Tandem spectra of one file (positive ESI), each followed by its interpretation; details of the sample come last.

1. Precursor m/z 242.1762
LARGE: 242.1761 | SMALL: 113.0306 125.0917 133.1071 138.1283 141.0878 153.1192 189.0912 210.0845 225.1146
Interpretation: Ion formula probably C13H24NO3+. This scan alone may not settle the call. Some main peaks are unassigned, so the spectrum may be mixed. RT 3.6 min.

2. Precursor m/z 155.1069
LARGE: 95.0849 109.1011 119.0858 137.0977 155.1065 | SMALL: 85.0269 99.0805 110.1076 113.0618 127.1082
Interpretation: Ion formula C9H15O2+; adduct and structure open. This scan alone may not settle the call. RT 3.7 min.

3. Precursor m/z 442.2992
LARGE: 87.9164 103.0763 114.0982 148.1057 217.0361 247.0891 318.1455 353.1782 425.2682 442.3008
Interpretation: Ion formula probably C20H44NO9+. This scan alone may not settle the call. Some main peaks are unassigned, so the spectrum may be mixed. RT 3.7 min.

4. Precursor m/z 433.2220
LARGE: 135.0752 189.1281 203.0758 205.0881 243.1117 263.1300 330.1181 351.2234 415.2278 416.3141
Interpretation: Ion formula C24H33O7+; adduct and structure open. This scan alone may not settle the call. Some main peaks are unassigned, so the spectrum may be mixed. RT 3.7 min.

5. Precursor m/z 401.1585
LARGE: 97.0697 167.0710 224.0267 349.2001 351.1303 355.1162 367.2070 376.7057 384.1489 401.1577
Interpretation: Ion formula probably C22H25O7+. This scan alone may not settle the call. Some main peaks are unassigned, so the spectrum may be mixed. RT 3.7 min.

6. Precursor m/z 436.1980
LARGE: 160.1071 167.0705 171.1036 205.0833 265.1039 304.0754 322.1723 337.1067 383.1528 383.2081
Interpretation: Ion formula probably C22H30NO8+. This scan alone may not settle the call. Some main peaks are unassigned, so the spectrum may be mixed. RT 3.8 min.

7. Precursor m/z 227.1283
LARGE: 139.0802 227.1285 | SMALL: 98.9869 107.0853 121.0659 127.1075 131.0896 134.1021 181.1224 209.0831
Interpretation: Ion formula probably C12H19O4+. RT 3.8 min.

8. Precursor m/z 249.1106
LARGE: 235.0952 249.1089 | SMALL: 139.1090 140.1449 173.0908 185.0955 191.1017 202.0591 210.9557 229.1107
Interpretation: Ion formula probably C12H18NaO4+. This scan alone may not settle the call. RT 3.8 min.

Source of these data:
Organism listed for the study: Homo sapiens
Instrument: maXis
Preparation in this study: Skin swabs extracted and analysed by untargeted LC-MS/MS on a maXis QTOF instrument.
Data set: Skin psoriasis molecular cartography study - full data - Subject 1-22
Tags: Skin, Psoriasis
